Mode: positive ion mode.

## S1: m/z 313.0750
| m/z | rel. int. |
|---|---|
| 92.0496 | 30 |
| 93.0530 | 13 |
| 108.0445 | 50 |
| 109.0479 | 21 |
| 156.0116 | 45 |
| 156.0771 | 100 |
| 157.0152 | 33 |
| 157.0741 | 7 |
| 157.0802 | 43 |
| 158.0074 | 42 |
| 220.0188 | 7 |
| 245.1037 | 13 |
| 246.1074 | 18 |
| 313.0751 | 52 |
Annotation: Fragments with one fitting formula: 156.0771 C6H10N3O2+, 108.0445 C6H6NO+, 92.0496 C6H6N+. Retention time: 3.2 min.

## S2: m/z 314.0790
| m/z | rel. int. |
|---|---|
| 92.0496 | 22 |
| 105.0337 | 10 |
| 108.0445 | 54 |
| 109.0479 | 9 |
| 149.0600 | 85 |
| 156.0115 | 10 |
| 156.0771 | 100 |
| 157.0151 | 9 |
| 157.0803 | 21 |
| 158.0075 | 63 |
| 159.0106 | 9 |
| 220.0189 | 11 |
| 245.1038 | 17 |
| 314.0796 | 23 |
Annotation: Fragments with one fitting formula: 156.0771 C6H10N3O2+, 108.0445 C6H6NO+, 92.0496 C6H6N+. Retention time: 3.1 min.

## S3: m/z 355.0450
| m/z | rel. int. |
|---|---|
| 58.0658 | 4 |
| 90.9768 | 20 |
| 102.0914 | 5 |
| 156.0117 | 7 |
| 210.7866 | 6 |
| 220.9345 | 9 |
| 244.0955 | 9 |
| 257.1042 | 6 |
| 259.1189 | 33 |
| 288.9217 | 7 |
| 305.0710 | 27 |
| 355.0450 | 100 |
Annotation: Best ion formula, uncertain: C13H16N4O2PS2+. This scan alone may not settle the call. Retention time: 3.1 min.

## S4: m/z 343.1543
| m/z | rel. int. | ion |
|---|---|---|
| 105.0337 | 72 | C7H5O+ |
| 106.0371 | 4 |  |
| 163.0756 | 100 | C10H11O2+ |
| 164.0788 | 10 |  |
| 245.1033 | 7 |  |
| 246.1114 | 13 |  |
Annotation: Tentatively Di(propylene glycol) dibenzoate, CC(COCC(C)OC(=O)c1ccccc1)OC(=O)c1ccccc1 (C20H22O5, [M+H]+). Likely class: Benzene and substituted derivatives. Confidence 0.60. Retention time: 3.1 min.
Candidates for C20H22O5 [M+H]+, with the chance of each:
Di(propylene glycol) dibenzoate, CC(COCC(C)OC(=O)c1ccccc1)OC(=O)c1ccccc1: 60%
2-(2-benzoyloxypropoxy)propyl benzoate, CC(COC(=O)c1ccccc1)OCC(C)OC(=O)c1ccccc1: 11%
3-(3-benzoyloxypropoxy)propyl benzoate, O=C(OCCCOCCCOC(=O)c1ccccc1)c1ccccc1: 10%
2-(1-benzoyloxypropan-2-yloxy)propyl benzoate, CC(COC(=O)c1ccccc1)OC(C)COC(=O)c1ccccc1: 9%
other: 10%

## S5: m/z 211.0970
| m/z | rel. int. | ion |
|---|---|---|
| 72.0812 | 42 |  |
| 85.1014 | 8 |  |
| 93.0701 | 5 | C7H9+ |
| 95.0857 | 8 | C7H11+ |
| 100.1123 | 8 |  |
| 105.0337 | 60 | C7H5O+ |
| 106.0370 | 6 |  |
| 107.0856 | 5 | C8H11+ |
| 109.1013 | 5 | C8H13+ |
| 149.0600 | 100 | C9H9O2+ |
| 150.0630 | 12 |  |
| 151.0394 | 5 | C8H7O3+ |
| 151.1121 | 9 |  |
| 168.0765 | 5 |  |
Annotation: C11H15O4+; most likely C11H14O4 as [M+H]+. No structure assigned. Likely class: Benzene and substituted derivatives. Confidence 0.81. Retention time: 3.2 min.
Candidates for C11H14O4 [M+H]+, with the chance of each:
2-(2-Hydroxyethoxy)ethyl benzoate, O=C(OCCOCCO)c1ccccc1: 39%
2-(methoxymethoxy)ethyl benzoate, COCOCCOC(=O)c1ccccc1: 16%
other: 45%

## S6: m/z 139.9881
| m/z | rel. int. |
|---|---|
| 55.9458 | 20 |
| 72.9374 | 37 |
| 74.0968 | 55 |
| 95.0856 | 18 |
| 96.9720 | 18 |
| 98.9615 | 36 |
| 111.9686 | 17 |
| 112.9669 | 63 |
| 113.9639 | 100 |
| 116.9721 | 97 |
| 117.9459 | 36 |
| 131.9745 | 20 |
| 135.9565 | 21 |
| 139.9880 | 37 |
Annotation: Likely inorganic or metal-containing ion. Confidence 0.80. Retention time: 3.1 min.

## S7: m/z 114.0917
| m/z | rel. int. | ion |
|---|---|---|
| 55.0548 | 3 | C4H7+ |
| 55.9350 | 4 |  |
| 68.0499 | 4 | C4H6N+ |
| 69.0704 | 4 | C5H9+ |
| 70.0656 | 6 | C4H8N+ |
| 71.0295 | 7 |  |
| 72.0812 | 15 | C4H10N+ |
| 72.9375 | 5 |  |
| 74.0968 | 3 |  |
| 79.0545 | 3 | C6H7+ |
| 86.0604 | 6 | C4H8NO+ |
| 90.9478 | 3 |  |
| 96.0809 | 11 | C6H10N+ |
| 114.0916 | 100 | C6H12NO+ (precursor) |
Annotation: C6H12NO+; most likely C6H11NO as [M+H]+. No structure assigned. Confidence 0.84. Retention time: 3.3 min.
Candidates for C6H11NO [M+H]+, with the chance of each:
3-iminohexan-2-one, CCCC(=N)C(C)=O: 8%
2-Acetylpyrrolidine, CC(=O)C1CCCN1: 5%
5-iminohexan-2-one, CC(=N)CCC(C)=O: 3%
other: 84%

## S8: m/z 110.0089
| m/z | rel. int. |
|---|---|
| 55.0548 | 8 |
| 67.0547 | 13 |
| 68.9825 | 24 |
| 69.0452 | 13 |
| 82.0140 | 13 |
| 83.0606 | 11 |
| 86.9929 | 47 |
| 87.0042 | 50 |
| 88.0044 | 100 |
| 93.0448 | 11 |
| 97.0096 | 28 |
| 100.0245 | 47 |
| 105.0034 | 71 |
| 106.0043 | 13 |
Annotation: Probably not a sample metabolite as such: magnesium adduct ion, MgC3H4NO2+. This scan alone may not settle the call. Confidence 0.94. Retention time: 3.3 min.

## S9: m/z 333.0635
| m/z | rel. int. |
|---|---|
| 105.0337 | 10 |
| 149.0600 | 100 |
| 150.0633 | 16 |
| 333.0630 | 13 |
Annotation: Candidate ion formulas, none certain: C16H14ClN2O4+, score 0.16. Retention time: 3.3 min.

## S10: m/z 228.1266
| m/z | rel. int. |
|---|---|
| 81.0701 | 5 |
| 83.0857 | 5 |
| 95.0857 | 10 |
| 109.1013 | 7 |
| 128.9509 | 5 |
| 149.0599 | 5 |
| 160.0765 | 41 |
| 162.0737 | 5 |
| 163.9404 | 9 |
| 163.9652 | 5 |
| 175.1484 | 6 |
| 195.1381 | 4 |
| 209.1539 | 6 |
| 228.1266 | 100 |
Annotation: Fragments with one fitting formula: 109.1013 C8H13+, 95.0857 C7H11+, 83.0857 C6H11+, 81.0701 C6H9+. Retention time: 3.3 min.

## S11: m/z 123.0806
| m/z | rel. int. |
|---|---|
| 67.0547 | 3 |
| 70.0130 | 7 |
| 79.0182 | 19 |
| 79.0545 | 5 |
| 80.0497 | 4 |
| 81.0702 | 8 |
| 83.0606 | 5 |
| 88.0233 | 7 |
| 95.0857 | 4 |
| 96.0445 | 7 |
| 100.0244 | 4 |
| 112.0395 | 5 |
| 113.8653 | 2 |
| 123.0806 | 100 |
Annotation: C8H11O+; most likely C8H10O as [M+H]+. No structure assigned. Retention time: 3.1 min.

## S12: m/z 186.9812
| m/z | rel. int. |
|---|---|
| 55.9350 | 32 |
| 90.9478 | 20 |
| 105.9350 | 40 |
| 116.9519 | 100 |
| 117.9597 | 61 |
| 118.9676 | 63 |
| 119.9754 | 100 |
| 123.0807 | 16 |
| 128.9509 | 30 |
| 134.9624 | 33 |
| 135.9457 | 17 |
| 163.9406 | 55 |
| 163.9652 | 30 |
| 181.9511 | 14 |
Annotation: Likely inorganic or metal-containing ion. Confidence 0.80. Retention time: 3.3 min.

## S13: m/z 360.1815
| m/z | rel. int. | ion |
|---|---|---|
| 105.0337 | 43 | C7H5O+ |
| 163.0757 | 100 | C10H11O2+ |
| 164.0791 | 13 |  |
Annotation: Tentatively Di(propylene glycol) dibenzoate, CC(COCC(C)OC(=O)c1ccccc1)OC(=O)c1ccccc1 (C20H22O5, [M+NH4]+). Confidence 0.63. Retention time: 3.3 min.
Candidates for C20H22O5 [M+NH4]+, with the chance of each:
Di(propylene glycol) dibenzoate, CC(COCC(C)OC(=O)c1ccccc1)OC(=O)c1ccccc1: 63%
2-(2-benzoyloxypropoxy)propyl benzoate, CC(COC(=O)c1ccccc1)OCC(C)OC(=O)c1ccccc1: 14%
2-(1-benzoyloxypropan-2-yloxy)propyl benzoate, CC(COC(=O)c1ccccc1)OC(C)COC(=O)c1ccccc1: 6%
3-(3-benzoyloxypropoxy)propyl benzoate, O=C(OCCCOCCCOC(=O)c1ccccc1)c1ccccc1: 4%
other: 13%

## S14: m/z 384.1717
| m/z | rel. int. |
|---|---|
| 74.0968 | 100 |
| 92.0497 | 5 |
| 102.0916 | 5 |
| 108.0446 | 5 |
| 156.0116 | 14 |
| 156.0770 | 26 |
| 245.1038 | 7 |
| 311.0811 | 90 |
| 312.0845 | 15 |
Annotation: Fragments with one fitting formula: 156.0770 C6H10N3O2+, 102.0916 C5H12NO+, 74.0968 C4H12N+. Candidate ion formulas, none certain: C24H22N3O2+, score 0.24. Retention time: 3.2 min.

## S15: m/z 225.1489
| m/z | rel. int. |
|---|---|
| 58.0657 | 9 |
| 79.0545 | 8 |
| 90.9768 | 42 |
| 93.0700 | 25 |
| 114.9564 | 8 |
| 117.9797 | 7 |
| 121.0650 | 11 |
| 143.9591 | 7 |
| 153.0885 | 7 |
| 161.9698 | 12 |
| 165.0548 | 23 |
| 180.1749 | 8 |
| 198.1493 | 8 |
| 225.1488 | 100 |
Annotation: Best ion formula, uncertain: C13H21O3+. Retention time: 3.3 min.

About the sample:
Species: Mus musculus
Acquired on: Q Exactive
Sample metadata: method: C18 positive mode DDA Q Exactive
Data set: Maternal Infant Mouse Antibiotics
Tags: antibiotics, milk
